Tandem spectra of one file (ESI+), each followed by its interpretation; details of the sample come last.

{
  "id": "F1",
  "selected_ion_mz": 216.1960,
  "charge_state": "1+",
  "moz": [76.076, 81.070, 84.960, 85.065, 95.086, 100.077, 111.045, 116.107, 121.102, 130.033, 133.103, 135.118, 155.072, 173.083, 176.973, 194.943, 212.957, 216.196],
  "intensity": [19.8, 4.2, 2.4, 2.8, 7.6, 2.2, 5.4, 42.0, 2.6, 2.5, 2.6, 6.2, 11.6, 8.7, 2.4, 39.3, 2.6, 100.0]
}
Fragments: 116.107 C6H14NO+, 76.076 C3H10NO+. Likely formula C12H25NO2 ([M+H]+, ion C12H26NO2+). RT = 1.0 min

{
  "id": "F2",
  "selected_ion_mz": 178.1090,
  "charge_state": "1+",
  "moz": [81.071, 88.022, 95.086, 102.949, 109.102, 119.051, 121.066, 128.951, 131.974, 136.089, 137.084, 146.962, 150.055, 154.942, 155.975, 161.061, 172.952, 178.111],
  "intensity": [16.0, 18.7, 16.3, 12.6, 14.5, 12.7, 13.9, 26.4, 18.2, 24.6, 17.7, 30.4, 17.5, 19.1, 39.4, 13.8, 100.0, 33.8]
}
The ion is C8H12N5+. A better scan would help confirm this. Some main peaks are unassigned, so the spectrum may be mixed. RT = 0.5 min

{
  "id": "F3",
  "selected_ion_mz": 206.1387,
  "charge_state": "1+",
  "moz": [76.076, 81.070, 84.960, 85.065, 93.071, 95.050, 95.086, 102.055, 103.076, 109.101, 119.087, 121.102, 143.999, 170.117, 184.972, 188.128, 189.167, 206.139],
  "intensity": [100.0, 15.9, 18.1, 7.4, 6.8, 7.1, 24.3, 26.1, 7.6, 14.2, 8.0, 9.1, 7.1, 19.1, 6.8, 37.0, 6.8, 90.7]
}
Neutral losses: H2O to 188.128, 2 H2O to 170.117. Assigned ions: 188.128 C9H18NO3+, 102.055 C4H8NO2+, 76.076 C3H10NO+. Tentatively Dexpanthenol, CC(C)(CO)C(O)C(=O)NCCCO (C9H19NO4, [M+H]+). RT = 0.8 min.
Chance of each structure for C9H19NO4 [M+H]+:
  0.59 Dexpanthenol, CC(C)(CO)C(O)C(=O)NCCCO
  0.04 2,4-dihydroxy-N-(3-hydroxypropyl)-2,3-dimethylbutanamide, CC(CO)C(C)(O)C(=O)NCCCO
  0.37 something else

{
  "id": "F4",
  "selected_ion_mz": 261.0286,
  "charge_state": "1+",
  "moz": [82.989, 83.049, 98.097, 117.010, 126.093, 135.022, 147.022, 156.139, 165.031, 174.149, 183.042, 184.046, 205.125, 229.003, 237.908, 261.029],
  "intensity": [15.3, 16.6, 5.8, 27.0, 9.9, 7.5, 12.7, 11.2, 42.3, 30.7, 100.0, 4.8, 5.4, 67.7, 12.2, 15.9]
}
Likely calcium adduct ion: CaC8H13O7+. RT = 1.2 min

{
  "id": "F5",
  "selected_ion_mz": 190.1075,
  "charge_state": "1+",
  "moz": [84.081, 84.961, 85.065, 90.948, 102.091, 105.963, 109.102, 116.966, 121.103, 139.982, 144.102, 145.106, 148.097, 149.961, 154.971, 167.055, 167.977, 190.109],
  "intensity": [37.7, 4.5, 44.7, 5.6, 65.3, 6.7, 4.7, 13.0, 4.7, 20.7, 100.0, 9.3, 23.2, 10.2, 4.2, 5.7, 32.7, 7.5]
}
Neutral losses: C2H2O to 148.097, CH2O2 to 144.102. The ion is C8H16NO4+. A better scan would help confirm this. RT = 0.8 min

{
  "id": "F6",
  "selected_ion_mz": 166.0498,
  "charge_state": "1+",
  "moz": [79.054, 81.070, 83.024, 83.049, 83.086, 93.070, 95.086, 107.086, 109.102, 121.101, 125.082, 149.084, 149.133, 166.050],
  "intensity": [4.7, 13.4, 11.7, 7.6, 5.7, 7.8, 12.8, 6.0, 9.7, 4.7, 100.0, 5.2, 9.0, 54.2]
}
Tentative composition C8H8NO3+. Some main peaks are unassigned, so the spectrum may be mixed. RT = 0.3 min

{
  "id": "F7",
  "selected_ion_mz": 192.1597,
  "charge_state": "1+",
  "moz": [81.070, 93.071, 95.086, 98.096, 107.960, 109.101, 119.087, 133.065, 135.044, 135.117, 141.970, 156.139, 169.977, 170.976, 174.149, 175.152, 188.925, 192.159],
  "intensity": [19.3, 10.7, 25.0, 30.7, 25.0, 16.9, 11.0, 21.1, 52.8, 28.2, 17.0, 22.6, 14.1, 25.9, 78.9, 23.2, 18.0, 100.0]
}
Neutral losses: H2O to 174.149, 2 H2O to 156.139. Tentatively Triisopropanolamine, CC(O)CN(CC(C)O)CC(C)O (C9H21NO3, [M+H]+). RT = 0.6 min

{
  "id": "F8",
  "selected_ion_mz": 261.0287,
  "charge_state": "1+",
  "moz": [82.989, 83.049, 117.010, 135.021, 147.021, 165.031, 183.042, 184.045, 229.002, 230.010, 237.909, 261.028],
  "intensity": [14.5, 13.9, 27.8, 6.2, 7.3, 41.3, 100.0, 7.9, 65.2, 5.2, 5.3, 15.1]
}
Likely calcium adduct ion: CaC8H13O7+. RT = 0.7 min

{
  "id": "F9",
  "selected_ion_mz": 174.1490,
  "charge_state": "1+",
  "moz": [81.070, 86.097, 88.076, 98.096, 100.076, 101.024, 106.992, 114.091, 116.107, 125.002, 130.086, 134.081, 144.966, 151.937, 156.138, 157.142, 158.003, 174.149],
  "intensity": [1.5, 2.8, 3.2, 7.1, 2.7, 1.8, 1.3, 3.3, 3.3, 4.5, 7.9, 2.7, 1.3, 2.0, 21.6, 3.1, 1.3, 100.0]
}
Neutral losses: H2O to 156.138. Likely formula C9H19NO2 ([M+H]+, ion C9H20NO2+). RT = 0.6 min

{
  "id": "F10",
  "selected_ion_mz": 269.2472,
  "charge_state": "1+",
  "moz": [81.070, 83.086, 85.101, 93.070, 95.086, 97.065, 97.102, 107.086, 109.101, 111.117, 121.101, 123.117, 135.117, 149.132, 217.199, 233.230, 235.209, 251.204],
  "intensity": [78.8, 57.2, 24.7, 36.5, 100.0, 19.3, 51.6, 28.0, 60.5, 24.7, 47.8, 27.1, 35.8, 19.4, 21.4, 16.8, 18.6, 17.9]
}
Likely formula C17H32O2 ([M+H]+, ion C17H33O2+). RT = 0.6 min

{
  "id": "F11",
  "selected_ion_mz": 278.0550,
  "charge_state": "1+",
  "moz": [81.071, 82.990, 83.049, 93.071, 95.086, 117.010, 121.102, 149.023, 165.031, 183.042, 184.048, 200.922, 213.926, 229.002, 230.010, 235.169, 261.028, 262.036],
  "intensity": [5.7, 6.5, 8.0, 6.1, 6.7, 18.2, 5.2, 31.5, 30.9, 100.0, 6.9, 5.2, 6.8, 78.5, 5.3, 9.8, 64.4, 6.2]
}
Neutral losses: NH3 to 261.028. Tentative composition C6H18NO7P2+. RT = 2.1 min

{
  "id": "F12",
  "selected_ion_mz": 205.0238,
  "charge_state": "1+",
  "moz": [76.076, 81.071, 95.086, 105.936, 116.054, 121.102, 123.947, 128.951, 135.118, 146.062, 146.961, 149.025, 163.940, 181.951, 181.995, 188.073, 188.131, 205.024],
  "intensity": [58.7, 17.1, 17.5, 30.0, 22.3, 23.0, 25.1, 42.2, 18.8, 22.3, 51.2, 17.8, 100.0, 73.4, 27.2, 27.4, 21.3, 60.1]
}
Likely iron adduct ion: FeC3H14N2O3Na+. RT = 1.5 min

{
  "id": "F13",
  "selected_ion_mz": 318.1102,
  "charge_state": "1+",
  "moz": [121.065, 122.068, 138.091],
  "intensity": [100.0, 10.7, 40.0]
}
Low-mass fragments fit 138.091 C8H12NO+, 121.065 C8H9O+. No confident formula. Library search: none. RT = 0.6 min

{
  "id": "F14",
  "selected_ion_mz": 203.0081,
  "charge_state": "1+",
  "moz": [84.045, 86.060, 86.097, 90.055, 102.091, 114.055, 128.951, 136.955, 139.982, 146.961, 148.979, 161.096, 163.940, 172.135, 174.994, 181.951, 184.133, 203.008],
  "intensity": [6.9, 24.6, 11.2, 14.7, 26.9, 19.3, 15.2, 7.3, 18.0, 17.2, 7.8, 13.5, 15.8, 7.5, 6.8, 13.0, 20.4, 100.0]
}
No confident formula. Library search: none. RT = 0.6 min

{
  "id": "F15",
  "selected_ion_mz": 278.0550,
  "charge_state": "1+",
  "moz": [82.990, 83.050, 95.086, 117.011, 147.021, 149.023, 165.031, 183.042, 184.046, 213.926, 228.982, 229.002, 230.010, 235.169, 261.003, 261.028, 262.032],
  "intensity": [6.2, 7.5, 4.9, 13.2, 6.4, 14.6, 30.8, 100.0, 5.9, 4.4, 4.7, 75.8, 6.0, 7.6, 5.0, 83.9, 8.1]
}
Neutral losses: NH3 to 261.028. Candidate ion formulas, none certain: C6H18NO7P2+ (63% of fragment height); C11H14NNaO4P+ (63% of fragment height). Assuming C6H18NO7P2+: main product ions: 261.028 C6H15O7P2+, 229.002 C5H11O6P2+, 165.031 C5H10O4P+, 83.050 C5H7O+. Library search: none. RT = 0.8 min

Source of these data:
Listed for the study as a whole: Homo sapiens, Propionibacterium acnes
MS platform: Q Exactive
Preparation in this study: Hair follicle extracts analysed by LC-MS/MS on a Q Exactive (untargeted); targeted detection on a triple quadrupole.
Data set: hair follicles propimycin detection
Repository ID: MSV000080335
